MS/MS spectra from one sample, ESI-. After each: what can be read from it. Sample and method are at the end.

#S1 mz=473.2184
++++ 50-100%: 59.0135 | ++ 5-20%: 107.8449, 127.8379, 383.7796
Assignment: Best ion formula, uncertain: C26H33O8-. Observed at 9.7 min. CE 35.
Fragment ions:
59.0135 C2H3O2-

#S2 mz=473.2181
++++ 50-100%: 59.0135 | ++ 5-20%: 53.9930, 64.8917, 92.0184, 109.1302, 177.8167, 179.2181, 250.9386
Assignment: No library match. Tentative formulas, best first: C26H33O8- (score 0.57, explains 33%). If right, neutral C26H34O8, [M-H]-. Observed at 10.0 min. CE 35.

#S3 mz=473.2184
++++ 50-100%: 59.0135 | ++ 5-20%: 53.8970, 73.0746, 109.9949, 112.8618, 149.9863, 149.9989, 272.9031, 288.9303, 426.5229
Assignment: Best ion formula, uncertain: C26H33O8-. Observed at 11.4 min. CE 35.
Fragment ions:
59.0135 C2H3O2-

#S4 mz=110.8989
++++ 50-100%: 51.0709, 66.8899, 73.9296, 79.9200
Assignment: Reads as inorganic or metal-containing ion. The spectrum may be mixed. Observed at 11.5 min. CE 35.

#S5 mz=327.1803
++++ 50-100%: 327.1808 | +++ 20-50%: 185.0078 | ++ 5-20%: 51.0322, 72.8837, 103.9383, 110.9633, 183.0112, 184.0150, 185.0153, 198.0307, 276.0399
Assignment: Best ion formula, uncertain: C18H29O3S-. What was isolated is the M+2 isotope of that ion. Observed at 19.5 min. CE 35.

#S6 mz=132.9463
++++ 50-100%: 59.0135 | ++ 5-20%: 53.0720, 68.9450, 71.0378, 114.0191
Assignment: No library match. No formula scored well. Observed at 19.9 min. CE 35.

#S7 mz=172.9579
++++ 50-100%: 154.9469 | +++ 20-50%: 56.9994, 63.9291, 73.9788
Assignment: Reads as inorganic or metal-containing ion. Observed at 20.3 min. CE 35.

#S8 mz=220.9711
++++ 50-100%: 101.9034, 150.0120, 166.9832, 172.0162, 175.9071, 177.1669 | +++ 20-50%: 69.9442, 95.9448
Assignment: Reads as inorganic or metal-containing ion. Observed at 22.3 min. CE 35.

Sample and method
Organism: Vibrio cholerae
MS platform: Thermo Fusion Orbitrap
Study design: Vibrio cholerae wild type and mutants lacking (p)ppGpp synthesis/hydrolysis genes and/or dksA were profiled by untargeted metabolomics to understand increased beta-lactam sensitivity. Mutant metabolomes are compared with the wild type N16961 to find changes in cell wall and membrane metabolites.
Method: hilic neg
Strain: N16961 background
Material: bacterial cells
This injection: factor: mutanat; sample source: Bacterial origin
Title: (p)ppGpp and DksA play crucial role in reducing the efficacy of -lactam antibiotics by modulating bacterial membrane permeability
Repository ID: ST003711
